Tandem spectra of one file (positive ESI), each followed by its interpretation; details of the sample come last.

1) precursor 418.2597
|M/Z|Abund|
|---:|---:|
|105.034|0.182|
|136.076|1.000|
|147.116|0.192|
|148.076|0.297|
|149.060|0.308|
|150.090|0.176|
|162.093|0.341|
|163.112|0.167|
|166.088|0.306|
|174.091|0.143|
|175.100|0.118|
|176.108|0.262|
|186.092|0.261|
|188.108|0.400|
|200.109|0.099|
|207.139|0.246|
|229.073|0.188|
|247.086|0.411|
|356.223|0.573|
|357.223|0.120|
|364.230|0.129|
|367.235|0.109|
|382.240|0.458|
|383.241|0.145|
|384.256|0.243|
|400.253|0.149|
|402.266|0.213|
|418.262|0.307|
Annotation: Losses from the precursor: 2 H2O to 382.240, 3 H2O to 364.230. Formula candidates: C24H36NO5+ (score 0.86, explains 100%); C21H40NO5S+ (score 0.14, explains 100%). The first would be C24H35NO5 as [M+H]+. If C24H36NO5+: assigned ions: 400.253 C24H34NO4+, 382.240 C24H32NO3+, 364.230 C24H30NO2+, 356.223 C22H30NO3+, 207.139 C13H19O2+, 200.109 C13H14NO+, 188.108 C12H14NO+, 186.092 C12H12NO+, 176.108 C11H14NO+, 174.091 C11H12NO+, 166.088 C9H12NO2+, 163.112 C11H15O+, 162.093 C10H12NO+, 150.090 C9H12NO+, 149.060 C9H9O2+, 148.076 C9H10NO+, 147.116 C11H15+, 136.076 C8H10NO+, 105.034 C7H5O+. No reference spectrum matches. RT = 3.8 min

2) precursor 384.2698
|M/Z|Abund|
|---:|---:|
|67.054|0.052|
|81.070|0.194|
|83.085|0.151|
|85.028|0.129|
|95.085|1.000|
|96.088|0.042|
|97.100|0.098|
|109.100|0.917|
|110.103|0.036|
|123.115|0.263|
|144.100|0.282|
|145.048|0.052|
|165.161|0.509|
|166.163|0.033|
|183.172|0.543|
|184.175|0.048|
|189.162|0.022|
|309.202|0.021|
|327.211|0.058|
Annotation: Low-mass fragments fit 97.100 C7H13+, 83.085 C6H11+. No confident formula. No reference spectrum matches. RT = 5.5 min

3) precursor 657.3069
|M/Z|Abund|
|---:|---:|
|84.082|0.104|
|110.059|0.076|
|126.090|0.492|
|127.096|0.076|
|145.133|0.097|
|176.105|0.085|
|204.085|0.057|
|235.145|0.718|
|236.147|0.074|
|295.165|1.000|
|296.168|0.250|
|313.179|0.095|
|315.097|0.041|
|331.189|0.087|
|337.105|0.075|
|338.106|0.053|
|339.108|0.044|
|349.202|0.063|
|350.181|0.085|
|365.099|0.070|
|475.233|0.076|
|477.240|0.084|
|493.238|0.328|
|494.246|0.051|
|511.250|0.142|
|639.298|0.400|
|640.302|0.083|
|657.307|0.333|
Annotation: C26H46N6NaO12+; most likely C13H23N3O6 as [2M+Na]+. No structure assigned. Another ion of the same compound would help confirm this. (p = 0.82). RT = 0.5 min.
Assigned peaks: 84.082: C5H10N+ | 145.133: C7H17N2O+ | 176.105: C9H15NNaO+ | 365.099: C14H18N2NaO8+ | 511.250: C20H36N6NaO8+ | 639.298: C26H44N6NaO11+ | 657.307: C26H46N6NaO12+ precursor

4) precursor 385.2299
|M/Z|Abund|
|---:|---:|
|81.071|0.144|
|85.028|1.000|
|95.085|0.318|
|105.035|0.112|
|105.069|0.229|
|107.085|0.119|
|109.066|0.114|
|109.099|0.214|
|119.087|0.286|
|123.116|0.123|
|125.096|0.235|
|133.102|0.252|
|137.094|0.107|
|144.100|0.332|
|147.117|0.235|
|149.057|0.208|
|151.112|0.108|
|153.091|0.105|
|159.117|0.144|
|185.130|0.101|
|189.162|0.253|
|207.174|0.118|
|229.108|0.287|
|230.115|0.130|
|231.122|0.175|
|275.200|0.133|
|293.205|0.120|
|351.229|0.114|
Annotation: Low-mass fragments fit 133.102 C10H13+, 119.087 C9H11+, 81.071 C6H9+. No confident formula. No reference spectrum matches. RT = 4.8 min

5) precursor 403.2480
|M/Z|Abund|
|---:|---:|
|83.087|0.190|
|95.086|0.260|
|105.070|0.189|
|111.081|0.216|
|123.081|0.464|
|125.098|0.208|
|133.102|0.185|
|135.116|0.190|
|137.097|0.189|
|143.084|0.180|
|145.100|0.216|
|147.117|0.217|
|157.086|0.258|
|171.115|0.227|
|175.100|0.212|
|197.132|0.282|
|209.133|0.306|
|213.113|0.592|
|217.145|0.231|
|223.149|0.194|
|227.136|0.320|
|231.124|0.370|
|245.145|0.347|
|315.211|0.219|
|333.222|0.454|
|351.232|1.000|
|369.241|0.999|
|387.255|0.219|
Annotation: Low-mass fragments fit 133.102 C10H13+, 125.098 C8H13O+, 95.086 C7H11+, 83.087 C6H11+. No confident formula. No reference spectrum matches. RT = 4.4 min

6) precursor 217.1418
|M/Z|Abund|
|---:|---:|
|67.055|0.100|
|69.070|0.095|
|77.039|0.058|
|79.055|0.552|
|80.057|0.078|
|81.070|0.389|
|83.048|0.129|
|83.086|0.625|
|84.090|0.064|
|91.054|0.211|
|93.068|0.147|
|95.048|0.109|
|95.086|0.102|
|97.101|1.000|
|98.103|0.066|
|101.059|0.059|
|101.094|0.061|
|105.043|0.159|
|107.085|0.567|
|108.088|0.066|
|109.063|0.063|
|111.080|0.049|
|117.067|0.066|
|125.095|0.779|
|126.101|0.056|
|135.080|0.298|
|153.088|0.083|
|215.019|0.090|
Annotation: Tentatively the lipid MG 8:0;O (C11H22O5, [M+H-H2O]+). (p = 0.67). RT = 4.8 min.
Assigned peaks: 67.055: C5H7+ | 69.070: C5H9+ | 77.039: C6H5+ | 79.055: C6H7+ | 81.070: C6H9+ | 83.048: C5H7O+ | 83.086: C6H11+ | 91.054: C7H7+ | 95.048: C6H7O+ | 95.086: C7H11+ | 97.101: C7H13+ | 101.059: C5H9O2+ | 107.085: C8H11+ | 111.080: C7H11O+ | 125.095: C8H13O+ | 135.080: C9H11O+

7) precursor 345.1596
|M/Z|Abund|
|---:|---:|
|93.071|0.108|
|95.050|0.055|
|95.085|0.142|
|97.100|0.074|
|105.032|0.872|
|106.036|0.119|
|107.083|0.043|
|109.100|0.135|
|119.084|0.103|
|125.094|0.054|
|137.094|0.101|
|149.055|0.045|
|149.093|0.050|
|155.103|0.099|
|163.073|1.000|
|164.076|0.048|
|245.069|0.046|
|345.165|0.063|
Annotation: Low-mass fragments fit 97.100 C7H13+, 93.071 C7H9+. No confident formula. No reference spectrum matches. RT = 5.8 min

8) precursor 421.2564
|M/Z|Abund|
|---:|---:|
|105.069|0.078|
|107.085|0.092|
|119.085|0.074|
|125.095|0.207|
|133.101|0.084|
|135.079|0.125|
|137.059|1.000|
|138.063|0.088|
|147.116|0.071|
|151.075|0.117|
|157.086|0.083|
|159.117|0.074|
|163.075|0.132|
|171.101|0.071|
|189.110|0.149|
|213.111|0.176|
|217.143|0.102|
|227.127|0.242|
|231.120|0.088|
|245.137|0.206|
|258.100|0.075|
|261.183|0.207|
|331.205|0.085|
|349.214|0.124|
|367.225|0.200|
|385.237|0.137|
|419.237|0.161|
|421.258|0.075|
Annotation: Losses from the precursor: 2 H2O to 385.237, 3 H2O to 367.225. Formula candidates: C22H38NaO6+ (score 0.09, explains 92%). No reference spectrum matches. RT = 4.7 min

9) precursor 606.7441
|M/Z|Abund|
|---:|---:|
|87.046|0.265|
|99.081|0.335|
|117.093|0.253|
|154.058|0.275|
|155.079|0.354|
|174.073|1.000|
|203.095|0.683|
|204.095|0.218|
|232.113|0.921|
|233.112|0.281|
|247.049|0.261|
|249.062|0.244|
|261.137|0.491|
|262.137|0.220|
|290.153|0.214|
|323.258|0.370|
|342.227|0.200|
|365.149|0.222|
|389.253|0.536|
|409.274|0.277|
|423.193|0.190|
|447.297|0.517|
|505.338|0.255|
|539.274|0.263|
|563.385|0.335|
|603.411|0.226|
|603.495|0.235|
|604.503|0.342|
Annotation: Low-mass fragments fit 117.093 C6H13O2+, 87.046 C4H7O2+. No confident formula. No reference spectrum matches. RT = 10.5 min

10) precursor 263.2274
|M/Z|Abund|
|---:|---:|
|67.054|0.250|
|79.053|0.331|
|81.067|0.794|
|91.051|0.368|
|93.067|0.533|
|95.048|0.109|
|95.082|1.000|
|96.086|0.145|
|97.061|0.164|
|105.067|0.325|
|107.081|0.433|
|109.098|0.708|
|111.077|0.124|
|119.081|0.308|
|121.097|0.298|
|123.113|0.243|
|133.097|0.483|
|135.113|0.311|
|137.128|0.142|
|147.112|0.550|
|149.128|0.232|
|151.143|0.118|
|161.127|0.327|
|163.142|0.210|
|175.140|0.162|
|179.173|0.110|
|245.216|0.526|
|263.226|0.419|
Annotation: Losses from the precursor: H2O to 245.216. No confident formula. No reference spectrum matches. RT = 6.8 min

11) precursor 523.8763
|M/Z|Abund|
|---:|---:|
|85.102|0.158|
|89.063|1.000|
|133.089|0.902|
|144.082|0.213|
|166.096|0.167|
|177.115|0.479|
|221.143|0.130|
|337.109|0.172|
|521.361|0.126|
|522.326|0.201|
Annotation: Low-mass fragments fit 144.082 C10H10N+, 85.102 C6H13+. No confident formula. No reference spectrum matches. RT = 7.9 min

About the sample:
Source: Homo sapiens
Acquired on: maXis
Preparation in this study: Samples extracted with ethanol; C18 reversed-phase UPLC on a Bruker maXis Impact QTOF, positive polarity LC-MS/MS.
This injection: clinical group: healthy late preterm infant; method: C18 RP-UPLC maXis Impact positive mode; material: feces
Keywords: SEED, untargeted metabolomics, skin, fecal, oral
